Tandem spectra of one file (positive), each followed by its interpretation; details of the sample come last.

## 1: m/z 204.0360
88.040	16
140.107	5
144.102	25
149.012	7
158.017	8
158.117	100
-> No confident match or formula. Observed at 1.4 min.

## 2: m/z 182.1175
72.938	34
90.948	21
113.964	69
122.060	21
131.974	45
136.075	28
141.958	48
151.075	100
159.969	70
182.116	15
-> C10H16NO2+; most likely C10H15NO2 as [M+H]+. No structure assigned. Much of the strong signal is not assigned to this ion. Observed at 1.4 min.

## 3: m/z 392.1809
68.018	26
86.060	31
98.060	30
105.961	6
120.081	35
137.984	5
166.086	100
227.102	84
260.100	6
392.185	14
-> Formula candidates: C19H26N3O6+ 0.84. The first would be C19H25N3O6 as [M+H]+. Under C19H26N3O6+: fragments: 227.102 C10H15N2O4+, 166.086 C9H12NO2+, 120.081 C8H10N+, 98.060 C5H8NO+, 86.060 C4H8NO+. Observed at 1.6 min.

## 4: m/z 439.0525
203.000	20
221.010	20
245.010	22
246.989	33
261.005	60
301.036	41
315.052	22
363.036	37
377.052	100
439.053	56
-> Reads as iron adduct ion (FeC14H23O12+). (p = 0.78). Observed at 1.6 min.

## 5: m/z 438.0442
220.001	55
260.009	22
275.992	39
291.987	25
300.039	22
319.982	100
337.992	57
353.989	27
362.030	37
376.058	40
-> Reads as iron adduct ion (FeC15H21NO9Na+). (p = 0.66). Observed at 1.6 min.

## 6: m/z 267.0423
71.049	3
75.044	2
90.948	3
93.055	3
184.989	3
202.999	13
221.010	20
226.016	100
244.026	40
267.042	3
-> Reads as iron adduct ion (FeC10H15N2O3+). (p = 0.55). Observed at 1.7 min.

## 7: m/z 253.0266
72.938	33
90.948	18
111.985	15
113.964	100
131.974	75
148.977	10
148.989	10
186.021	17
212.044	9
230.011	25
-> Likely inorganic or metal-containing ion. (p = 0.80). Observed at 1.7 min.

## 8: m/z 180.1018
111.968	2
121.065	5	C8H9O+
131.049	3
134.096	100	C9H12N+
138.055	12	C7H8NO2+
157.974	2
163.123	5
180.101	55	C10H14NO2+ precursor
-> Tentatively N-Methylphenylalanine, CNC(Cc1ccccc1)C(=O)O (C10H13NO2, [M+H]+). (p = 0.57). Observed at 1.7 min.
Chance of each structure for C10H13NO2 [M+H]+: N-Methylphenylalanine, CNC(Cc1ccccc1)C(=O)O 0.57; not listed 0.43

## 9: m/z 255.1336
84.081	4	C5H10N+
140.034	5	C6H6NO3+
141.037	5
148.112	47	C10H14N+
158.096	6	C11H12N+
175.123	100	C11H15N2+
176.107	6	C11H14NO+
219.113	11	C12H15N2O2+
237.123	22	C12H17N2O3+
255.133	57	C12H19N2O4+ precursor
-> Tentatively pyrraline, NC(CCCCn1c(C=O)ccc1CO)C(=O)O (C12H18N2O4, [M+H]+). (p = 0.69). Observed at 1.8 min.
Chance of each structure for C12H18N2O4 [M+H]+: pyrraline, NC(CCCCn1c(C=O)ccc1CO)C(=O)O 0.69; NC(CCCCc1cc(CO)[nH]c1C=O)C(=O)O 0.04; not listed 0.27

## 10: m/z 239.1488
89.060	100	C4H9O2+ (piece *CCOCCO)
107.070	4
132.102	2
133.086	50	C6H13O3+ (piece *CCOCCOCCO)
151.096	4	C6H15O4+ (piece *OCCOCCOCCO)
177.112	5	C8H17O4+ (piece *CCOCCOCCOCCO)
179.089	5
193.105	20
193.134	14
195.122	3
-> [M+H]+ of C10H22O6, probably pentaethylene glycol, OCCOCCOCCOCCOCCO. (p = 0.82). Observed at 1.8 min.
Chance of each structure for C10H22O6 [M+H]+: pentaethylene glycol, OCCOCCOCCOCCOCCO 0.82; not listed 0.18

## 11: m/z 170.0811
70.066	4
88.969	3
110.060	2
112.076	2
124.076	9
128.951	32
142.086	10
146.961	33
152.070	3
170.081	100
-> Tentative composition C8H12NO3+. Observed at 1.9 min.

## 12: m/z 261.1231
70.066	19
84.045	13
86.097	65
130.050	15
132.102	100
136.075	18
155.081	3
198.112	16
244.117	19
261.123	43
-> Composition C14H17N2O3+; not identified further. Observed at 2.7 min.

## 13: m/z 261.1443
70.066	100	C4H8N+
86.097	23	C5H12N+
98.060	12	C5H8NO+
107.049	15	C7H7O+
132.102	30	C6H14NO2+
136.076	98	C8H10NO+
155.081	16	C7H11N2O2+
197.129	7	C10H17N2O2+
233.128	15
261.143	12	C11H21N2O5+ precursor
-> Tentatively gamma-Glutamylleucine, CC(C)CC(NC(=O)CCC(N)C(=O)O)C(=O)O or a related isomer (C11H20N2O5, [M+H]+). Class: Carboxylic acids and derivatives. (p = 0.67). Observed at 2.8 min.
Chance of each structure for C11H20N2O5 [M+H]+: gamma-Glutamylleucine, CC(C)CC(NC(=O)CCC(N)C(=O)O)C(=O)O 0.22; gamma-Glu-Ile, CCC(C)C(NC(=O)CCC(N)C(=O)O)C(=O)O 0.05; not listed 0.73

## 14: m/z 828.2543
299.054	100	C16H11O6+
445.112	21	C22H21O10+
461.108	12	C22H21O11+
607.165	25	C28H31O15+
753.228	4
-> C36H46NO21+; most likely C36H42O21 as [M+NH4]+. No structure assigned. (p = 0.86). Observed at 3.3 min.

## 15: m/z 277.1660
84.081	10	C5H10N+
114.103	10	C5H12N3+ (piece *CCCCN=C(N)N)
115.086	6	C5H11N2O+
147.044	20	C9H7O2+ coumaroyl acylium
217.133	3	C13H17N2O+
218.118	4	C13H16NO2+ (piece *CCCCNC(=O)C=Cc1ccc(O)cc1)
235.144	1	C13H19N2O2+
253.880	3
260.139	15	C14H18N3O2+
277.166	100	C14H21N4O2+ precursor
-> [M+H]+ of C14H20N4O2, probably Coumaroyl agmatine, NC(N)=NCCCCNC(=O)C=Cc1ccc(O)cc1. (p = 0.81). Observed at 3.5 min.
Chance of each structure for C14H20N4O2 [M+H]+: Coumaroyl agmatine, NC(N)=NCCCCNC(=O)C=Cc1ccc(O)cc1 0.81; not listed 0.19

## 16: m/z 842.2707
299.054	100	C16H11O6+
409.093	2
445.112	26	C22H21O10+
461.107	11	C22H21O11+
607.164	26	C28H31O15+
753.224	5	C34H41O19+
-> Tentative composition C37H48NO21+. (p = 0.66). Observed at 3.9 min.

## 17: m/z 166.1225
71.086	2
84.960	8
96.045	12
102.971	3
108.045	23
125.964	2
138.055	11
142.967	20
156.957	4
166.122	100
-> Composition C10H16NO+; not identified further. Observed at 4.0 min.

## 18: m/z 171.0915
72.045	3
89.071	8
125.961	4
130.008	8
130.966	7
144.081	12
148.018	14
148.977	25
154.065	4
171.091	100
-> Tentative composition C11H11N2+. This spectrum alone may not be enough to confirm it. Observed at 4.1 min.

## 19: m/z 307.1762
71.086	2	C5H11+
114.103	10	C5H12N3+
115.087	4	C5H11N2O+
131.129	2	C5H15N4+
177.054	33	C10H9O3+
247.144	2	C14H19N2O2+
248.128	3	C14H18NO3+
284.021	2
290.149	8	C15H20N3O3+
307.176	100	C15H23N4O3+ precursor
-> C15H23N4O3+; most likely C15H22N4O3 as [M+H]+. No structure assigned. Class: Cinnamic acids and derivatives. (p = 0.97). Observed at 4.5 min.
Chance of each structure for C15H22N4O3 [M+H]+: Feruloyl agmatine, COc1cc(C=CC(=O)NCCCCNC(=N)N)ccc1O 0.30; not listed 0.70

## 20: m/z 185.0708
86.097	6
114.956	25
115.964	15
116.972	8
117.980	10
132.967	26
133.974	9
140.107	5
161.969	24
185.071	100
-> Unknown. Observed at 4.6 min.

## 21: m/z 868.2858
299.054	100	C16H11O6+
445.112	23	C22H21O10+
461.107	12	C22H21O11+
607.164	27	C28H31O15+
722.219	3
753.223	10	C34H41O19+
868.287	5	C39H50NO21+ precursor
-> Tentative composition C39H50NO21+. (p = 0.85). Observed at 4.7 min.

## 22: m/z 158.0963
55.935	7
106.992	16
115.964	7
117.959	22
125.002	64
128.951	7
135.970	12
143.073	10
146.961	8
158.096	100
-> Composition C11H12N+; not identified further. Possibly formed in the source. Much of the strong signal is not assigned to this ion. Observed at 4.7 min.

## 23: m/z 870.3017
72.081	2
118.086	9	C5H12NO2+
299.054	100	C16H11O6+
445.113	23	C22H21O10+
461.107	12	C22H21O11+
562.193	12	C27H32NO12+
607.164	32	C28H31O15+
724.235	5
753.224	7	C34H41O19+
-> Tentative composition C39H52NO21+. (p = 0.73). Observed at 5.2 min.

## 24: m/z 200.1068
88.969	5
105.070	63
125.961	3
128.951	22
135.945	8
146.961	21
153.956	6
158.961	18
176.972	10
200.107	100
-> Tentative composition C13H14NO+. Observed at 5.4 min.

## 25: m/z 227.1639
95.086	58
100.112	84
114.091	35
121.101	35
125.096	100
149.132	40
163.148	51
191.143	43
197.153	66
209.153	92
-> Losses from the precursor: H2O to 209.153, CH2O to 197.153, 2 H2O to 191.143, CH2O2 + H2O to 163.148. By mass alone: 163.148 C12H19+, 149.132 C11H17+, 125.096 C8H13O+, 121.101 C9H13+, 95.086 C7H11+. Observed at 5.8 min.

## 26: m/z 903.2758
71.050	8	C4H7O+
85.029	24	C4H5O2+
91.039	3
127.039	3
129.054	10	C6H9O3+
145.049	4	C6H9O4+
147.065	3
287.054	100	C15H11O6+
433.112	18	C21H21O10+
595.165	10	C27H31O15+
-> Tentatively CC1OC(OCC2OC(OC3C(Oc4c(-c5ccc(O)cc5)oc5cc(OC6OC(C)C(O)C(O)C6O)cc(O)c5c4=O)OC(CO)C(O)C3O)C(O)C(O)C2O)C(O)C(O)C1O or a related isomer (C39H50O24, [M+H]+). Class: Flavonoids. (p = 0.53). Observed at 5.9 min.
Chance of each structure for C39H50O24 [M+H]+: CC1OC(Oc2c(-c3ccc(O)cc3)oc3cc(OC4OC(C)C(O)C(O)C4OC4OC(CO)C(O)C(O)C4OC4OC(CO)C(O)C(O)C4O)cc(O)c3c2=O)C(O)C(O)C1O 0.13; CC1OC(OCC2OC(OC3C(Oc4c(-c5ccc(O)cc5)oc5cc(OC6OC(C)C(O)C(O)C6O)cc(O)c5c4=O)OC(CO)C(O)C3O)C(O)C(O)C2O)C(O)C(O)C1O 0.08; CC1OC(OC2C(O)C(C)OC(Oc3cc(O)c4c(=O)c(OC5OC(COC6OC(CO)C(O)C(O)C6O)C(O)C(O)C5O)c(-c5ccc(O)cc5)oc4c3)C2O)C(O)C(O)C1O 0.07; CC1OC(Oc2cc(O)c3c(=O)c(OC4OC(C)C(OC5OC(CO)C(O)C(O)C5O)C(O)C4O)c(-c4ccc(O)cc4)oc3c2)C(O)C(O)C1OC1OC(CO)C(O)C(O)C1O 0.04; not listed 0.68

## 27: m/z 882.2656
71.049	3
85.029	5	C4H5O2+
129.054	3
287.055	5	C15H11O6+
299.054	100	C16H11O6+
409.089	3
427.100	3
428.097	61	C21H18NO9+
590.148	20	C24H30O17+•
736.204	8
-> Tentative composition C39H48NO22+. (p = 0.70). Observed at 6.0 min.

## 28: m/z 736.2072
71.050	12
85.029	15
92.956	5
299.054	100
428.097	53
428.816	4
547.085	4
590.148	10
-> By mass alone: 85.029 C4H5O2+, 71.050 C4H7O+. Observed at 6.0 min.

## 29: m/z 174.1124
86.097	100	C5H12N+
128.107	46	C7H14NO+
132.102	54	C6H14NO2+
156.102	2
-> Tentatively N-acetyl-l-leucine, CC(=O)NC(CC(C)C)C(=O)O or a related isomer (C8H15NO3, [M+H]+). (p = 0.63). Observed at 6.1 min.
Chance of each structure for C8H15NO3 [M+H]+: N-acetyl-l-leucine, CC(=O)NC(CC(C)C)C(=O)O 0.63; N-Acetyl-allo-isoleucine, CCC(C)C(NC(C)=O)C(=O)O 0.06; N-acetyl-d-norleucine, CCCCC(NC(C)=O)C(=O)O 0.06; not listed 0.25

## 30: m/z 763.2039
68.034	6
309.037	3
331.099	47	C12H20NaO9+
617.146	83	C27H30NaO15+
763.204	100	C33H40NaO19+ precursor
-> Tentatively CC1OC(Oc2c(-c3ccc(O)cc3)oc3cc(OC4OC(CO)C(O)C(O)C4OC4OC(C)C(O)C(O)C4O)cc(O)c3c2=O)C(O)C(O)C1O or a related isomer (C33H40O19, [M+Na]+). (p = 0.52). Observed at 6.1 min.
Chance of each structure for C33H40O19 [M+Na]+: CC1OC(Oc2c(-c3ccc(O)cc3)oc3cc(OC4OC(CO)C(O)C(O)C4OC4OC(C)C(O)C(O)C4O)cc(O)c3c2=O)C(O)C(O)C1O 0.32; Kaempferol-3-Glucoside-2''-Rhamnoside-7-Rhamnoside, CC1OC(Oc2cc(O)c3c(=O)c(OC4OC(CO)C(O)C(O)C4OC4OC(C)C(O)C(O)C4O)c(-c4ccc(O)cc4)oc3c2)C(O)C(O)C1O 0.23; Kaempferol-3-O-robinoside-7-O-rhamnoside, CC1OC(OCC2OC(Oc3c(-c4ccc(O)cc4)oc4cc(OC5OC(C)C(O)C(O)C5O)cc(O)c4c3=O)C(O)C(O)C2O)C(O)C(O)C1O 0.19; not listed 0.26

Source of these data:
Source: Solanum asperum
Acquired on: Q Exactive Plus
Preparation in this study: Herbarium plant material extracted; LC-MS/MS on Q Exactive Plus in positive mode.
Material: herbarium plant specimen
Method: positive mode, Q Exactive Plus
Data set: RFA Herbarium Solanum samples 2018
